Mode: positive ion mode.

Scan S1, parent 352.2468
(61.010) 74
(81.018) 1000 (CH5O4+)
(90.976) 49
(94.027) 334 (C3H5NNaO+)
(95.035) 61 (C2H7O4+)
(108.041) 88 (C4H7NNaO+)
(122.058) 99 (C5H9NNaO+)
(136.073) 82 (C6H11NNaO+)
(150.089) 161 (C7H13NNaO+)
(164.103) 41
(165.113) 319 (C7H17O4+)
(194.116) 747 (C9H17NNaO2+)
(195.119) 82
(210.110) 41 (C9H17NNaO3+)
ID: Likely formula C18H35NO4 ([M+Na]+, ion C18H35NNaO4+). Confidence 0.76. It comes off at 17.8 min.
Candidates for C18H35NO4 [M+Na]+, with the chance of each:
CCCCCCCCC1OOC(CCCCCCCC(N)=O)O1 (in silico) (0.19)
not listed (0.81)

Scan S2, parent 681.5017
(81.019) 471 (CH5O4+)
(90.976) 47
(94.027) 63 (C3H5NNaO+)
(136.075) 52
(150.089) 189 (C7H13NNaO+)
(164.104) 98 (C8H15NNaO+)
(165.113) 942
(166.116) 141
(193.108) 93
(194.115) 1000 (C9H17NNaO2+)
(195.116) 56
(210.112) 142 (C11H16NO3+)
(306.244) 64 (C19H32NO2+)
(352.244) 96
(553.800) 43
ID: Likely formula C18H35NO4 ([2M+Na]+, ion C36H70N2NaO8+). Another ion of the same compound would help confirm this. Confidence 0.72. It comes off at 17.8 min.

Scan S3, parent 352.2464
(81.018) 1000 (CH5O4+)
(94.026) 119 (C3H5NNaO+)
(108.041) 56 (C4H7NNaO+)
(122.057) 65 (C5H9NNaO+)
(123.066) 40 (C4H11O4+)
(136.074) 40 (C6H11NNaO+)
(150.089) 164 (C7H13NNaO+)
(165.113) 253 (C7H17O4+)
(194.116) 561 (C9H17NNaO2+)
(195.118) 72
(210.110) 46 (C9H17NNaO3+)
ID: Likely formula C18H35NO4 ([M+Na]+, ion C18H35NNaO4+). Confidence 0.77. It comes off at 17.8 min.
Candidates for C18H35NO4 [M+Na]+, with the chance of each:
CCCCCCCCC1OOC(CCCCCCCC(N)=O)O1 (in silico) (0.19)
not listed (0.81)

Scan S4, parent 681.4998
(81.018) 462 (CH5O4+)
(94.026) 117 (C3H5NNaO+)
(108.042) 46 (C4H7NNaO+)
(150.090) 81 (C7H13NNaO+)
(164.106) 100 (C8H15NNaO+)
(165.113) 1000 (C7H17O4+)
(166.118) 182
(192.098) 46
(193.109) 44
(194.116) 833 (C9H17NNaO2+)
(195.120) 81
(210.111) 145 (C9H17NNaO3+)
(306.240) 71 (C17H33NNaO2+)
(352.246) 164 (C18H35NNaO4+)
ID: Tentative composition C36H70N2NaO8+. Another ion of the same compound would help confirm this. Confidence 0.67. It comes off at 17.8 min.

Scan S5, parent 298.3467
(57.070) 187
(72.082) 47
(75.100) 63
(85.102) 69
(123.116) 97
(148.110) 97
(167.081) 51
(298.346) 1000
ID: Composition C20H44N+; not identified further. It comes off at 17.8 min.

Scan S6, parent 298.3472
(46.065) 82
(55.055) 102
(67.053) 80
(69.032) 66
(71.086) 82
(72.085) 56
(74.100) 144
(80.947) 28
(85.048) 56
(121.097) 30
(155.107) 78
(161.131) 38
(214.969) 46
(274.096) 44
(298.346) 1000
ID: Composition C20H44N+; not identified further. It comes off at 17.9 min.

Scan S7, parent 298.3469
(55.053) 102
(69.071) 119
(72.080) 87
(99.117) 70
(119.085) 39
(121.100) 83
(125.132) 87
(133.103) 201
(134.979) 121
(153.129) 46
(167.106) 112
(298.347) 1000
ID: Tentative composition C20H44N+. It comes off at 17.9 min.

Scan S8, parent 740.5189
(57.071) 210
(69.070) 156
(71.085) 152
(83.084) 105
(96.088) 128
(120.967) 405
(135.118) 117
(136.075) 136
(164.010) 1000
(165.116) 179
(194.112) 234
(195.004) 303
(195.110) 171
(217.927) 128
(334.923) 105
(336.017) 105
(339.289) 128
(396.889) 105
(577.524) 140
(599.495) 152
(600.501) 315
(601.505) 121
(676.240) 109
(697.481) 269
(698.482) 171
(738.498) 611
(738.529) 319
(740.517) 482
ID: Probably PE 34:1, C39H76NO8P, as [M+Na]+. It comes off at 17.9 min.

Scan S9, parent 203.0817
(76.016) 86
(77.043) 52
(82.027) 75
(101.038) 62 (C8H5+)
(128.048) 67
(130.029) 60
(130.068) 118
(131.065) 60
(143.071) 49
(143.936) 43
(144.901) 54
(185.072) 1000 (C11H9N2O+ loss of H2O)
(186.074) 146
(203.081) 193 (precursor)
ID: Likely Vasicinone, O=c1c2ccccc2nc2n1CCC2O (C11H10N2O2, [M+H]+). Class: Diazanaphthalenes. This scan alone may not settle the call. Confidence 0.82. It comes off at 17.9 min.
Candidates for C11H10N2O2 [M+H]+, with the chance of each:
Vasicinone, O=c1c2ccccc2nc2n1CCC2O (0.82)
not listed (0.18)

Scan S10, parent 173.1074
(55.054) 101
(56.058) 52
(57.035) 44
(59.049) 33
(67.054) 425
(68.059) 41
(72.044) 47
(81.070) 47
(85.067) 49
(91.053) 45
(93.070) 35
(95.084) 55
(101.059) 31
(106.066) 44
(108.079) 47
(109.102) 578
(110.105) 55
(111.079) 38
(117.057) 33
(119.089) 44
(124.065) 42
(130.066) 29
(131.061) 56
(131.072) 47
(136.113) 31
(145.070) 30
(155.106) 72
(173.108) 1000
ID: Composition C11H13N2+; not identified further. This scan alone may not settle the call. It comes off at 17.9 min.

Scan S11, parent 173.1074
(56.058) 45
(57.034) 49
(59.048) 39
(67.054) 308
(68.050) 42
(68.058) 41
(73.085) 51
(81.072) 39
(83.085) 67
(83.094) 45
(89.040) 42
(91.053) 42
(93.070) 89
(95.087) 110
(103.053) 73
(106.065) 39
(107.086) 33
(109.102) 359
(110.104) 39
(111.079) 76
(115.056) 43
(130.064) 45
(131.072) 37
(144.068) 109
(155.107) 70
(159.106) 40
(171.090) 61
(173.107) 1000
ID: Composition C11H13N2+; not identified further. This scan alone may not settle the call. It comes off at 17.9 min.

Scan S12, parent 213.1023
(144.071) 61
(144.081) 47 (C10H10N+ loss of C3H3NO)
(153.055) 61
(155.060) 83
(169.077) 538 (C11H9N2+ loss of C2H4O)
(170.085) 375 (C11H10N2+•)
(186.048) 58
(198.083) 78
(213.104) 1000 (precursor)
ID: [M+H]+ of C13H12N2O; best candidate, uncertain: Harmine, COc1ccc2c(c1)[nH]c1c(C)nccc12. This scan alone may not settle the call. Confidence 0.63. It comes off at 18.0 min.
Candidates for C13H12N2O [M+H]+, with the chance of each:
Harmine, COc1ccc2c(c1)[nH]c1c(C)nccc12 (0.63)
4-Methoxy-1-methyl-9h-pyrido[3,4-b]indole, COc1cnc(C)c2[nH]c3ccccc3c12 (0.11)
6-Methoxyharman, COc1ccc2[nH]c3c(C)nccc3c2c1 (0.07)
not listed (0.19)

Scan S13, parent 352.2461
(61.009) 199
(77.004) 41
(80.948) 49
(81.019) 1000 (CH5O4+)
(82.022) 44
(85.047) 71
(94.026) 87 (C3H5NNaO+)
(101.042) 47
(108.042) 45 (C4H7NNaO+)
(109.054) 64
(113.078) 74
(122.060) 138 (C7H8NO+)
(123.041) 41
(123.067) 57
(136.076) 138 (C8H10NO+)
(150.088) 64 (C7H13NNaO+)
(156.954) 45
(164.921) 48
(165.112) 87 (C7H17O4+)
(165.124) 49 (C9H18NaO+)
(192.100) 49 (C9H15NNaO2+)
(194.116) 766 (C9H17NNaO2+)
(195.117) 41
(210.110) 106 (C9H17NNaO3+)
(311.273) 47
ID: Likely formula C18H35NO4 ([M+Na]+, ion C18H35NNaO4+). Confidence 0.74. It comes off at 18.0 min.
Candidates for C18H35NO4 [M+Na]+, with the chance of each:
CCCCCCCCC1OOC(CCCCCCCC(N)=O)O1 (in silico) (0.19)
not listed (0.81)

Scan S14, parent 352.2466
(57.069) 53 (C4H9+)
(61.011) 108
(80.947) 48
(81.019) 1000 (CH5O4+)
(82.024) 53
(83.085) 46 (C6H11+)
(90.976) 66
(91.982) 62
(94.026) 205 (C3H5NNaO+)
(97.104) 51
(108.045) 105 (C6H6NO+)
(122.059) 156 (C5H9NNaO+)
(136.074) 78 (C6H11NNaO+)
(150.089) 98 (C7H13NNaO+)
(165.114) 98
(166.116) 46
(174.129) 45
(194.116) 467 (C9H17NNaO2+)
(194.139) 59 (C8H20NO4+)
(210.117) 59
(254.139) 48
ID: Likely formula C18H35NO4 ([M+Na]+, ion C18H35NNaO4+). Confidence 0.74. It comes off at 18.0 min.
Candidates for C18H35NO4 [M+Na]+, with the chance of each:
CCCCCCCCC1OOC(CCCCCCCC(N)=O)O1 (in silico) (0.19)
not listed (0.81)

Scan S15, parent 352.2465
(61.010) 55
(81.018) 1000 (CH5O4+)
(90.977) 89
(94.026) 250 (C3H5NNaO+)
(108.044) 42 (C6H6NO+)
(122.058) 108 (C5H9NNaO+)
(123.066) 46 (C4H11O4+)
(136.073) 41 (C6H11NNaO+)
(150.089) 119 (C7H13NNaO+)
(165.113) 201
(192.100) 41 (C9H15NNaO2+)
(194.116) 677 (C9H17NNaO2+)
(195.121) 69
(210.109) 59
(211.114) 42
ID: Likely formula C18H35NO4 ([M+Na]+, ion C18H35NNaO4+). Confidence 0.75. It comes off at 18.0 min.
Candidates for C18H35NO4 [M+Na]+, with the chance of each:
CCCCCCCCC1OOC(CCCCCCCC(N)=O)O1 (in silico) (0.19)
not listed (0.81)

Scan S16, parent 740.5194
(57.070) 83 (C4H9+)
(71.085) 259 (C5H11+)
(97.098) 96
(109.102) 106 (C8H13+)
(120.966) 181
(125.129) 55
(145.998) 117 (C2H6NNaO3P+)
(156.954) 67 (CH2O7P+)
(160.036) 60
(164.010) 1000
(166.120) 64 (C8H17NNaO+)
(177.049) 76
(182.026) 76
(182.158) 73
(195.004) 78 (C3H9NaO6P+)
(294.997) 78
(333.946) 89
(351.988) 64
(532.208) 55
(549.486) 62 (C33H66NaO4+)
(566.489) 73
(577.523) 218
(599.504) 124
(600.502) 117
(636.360) 87
(663.327) 78
(697.479) 94 (C37H71NaO8P+ loss of C2H5N)
(740.521) 218 (precursor)
ID: Likely formula C39H76NO8P ([M+Na]+, ion C39H76NNaO8P+). Class: Glycerophospholipids. Confidence 0.83. It comes off at 18.0 min.

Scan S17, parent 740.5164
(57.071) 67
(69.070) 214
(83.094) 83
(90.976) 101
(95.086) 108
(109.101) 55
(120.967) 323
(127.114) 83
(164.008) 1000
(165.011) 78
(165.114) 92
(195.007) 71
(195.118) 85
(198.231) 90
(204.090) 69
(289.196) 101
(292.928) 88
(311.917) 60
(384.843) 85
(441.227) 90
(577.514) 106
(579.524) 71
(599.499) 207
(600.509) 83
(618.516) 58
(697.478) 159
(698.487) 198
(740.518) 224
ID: Neutral losses: C2H8NO4P to 599.499. Fragments with one fitting formula: 165.114 C8H13N4+, 109.101 C8H13+, 95.086 C7H11+, 69.070 C5H9+, 57.071 C4H9+. It comes off at 18.0 min.

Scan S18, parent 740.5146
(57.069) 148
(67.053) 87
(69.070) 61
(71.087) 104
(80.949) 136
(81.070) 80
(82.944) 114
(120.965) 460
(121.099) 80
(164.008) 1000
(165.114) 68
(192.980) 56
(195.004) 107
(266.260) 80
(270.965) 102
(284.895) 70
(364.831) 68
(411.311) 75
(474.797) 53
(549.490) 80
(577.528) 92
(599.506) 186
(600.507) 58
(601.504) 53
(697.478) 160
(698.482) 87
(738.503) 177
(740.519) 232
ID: Fragments with one fitting formula: 165.114 C8H13N4+, 81.070 C6H9+, 69.070 C5H9+. It comes off at 18.1 min.

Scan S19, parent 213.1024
(144.082) 47 (C10H10N+ loss of C3H3NO)
(158.029) 103
(167.061) 106 (C11H7N2+ loss of C2H6O)
(169.076) 379 (C11H9N2+ loss of C2H4O)
(169.797) 68
(170.084) 276 (C11H10N2+•)
(195.158) 121
(198.079) 523 (C12H10N2O+•)
(213.104) 1000 (precursor)
ID: Likely Harmine, COc1ccc2c(c1)[nH]c1c(C)nccc12 (C13H12N2O, [M+H]+). Class: Harmala alkaloids. Confidence 0.84. It comes off at 18.1 min.
Candidates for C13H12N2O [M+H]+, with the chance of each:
Harmine, COc1ccc2c(c1)[nH]c1c(C)nccc12 (0.84)
not listed (0.16)

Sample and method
Organism or sample type: Pseudomonas aeruginosa
Instrument: timsTOF Pro
Material: bacterial cell pellet
Medium: LB medium
Extract: methanol
Strain: isolate CH4528
Time: grown to OD600 about 2
Method: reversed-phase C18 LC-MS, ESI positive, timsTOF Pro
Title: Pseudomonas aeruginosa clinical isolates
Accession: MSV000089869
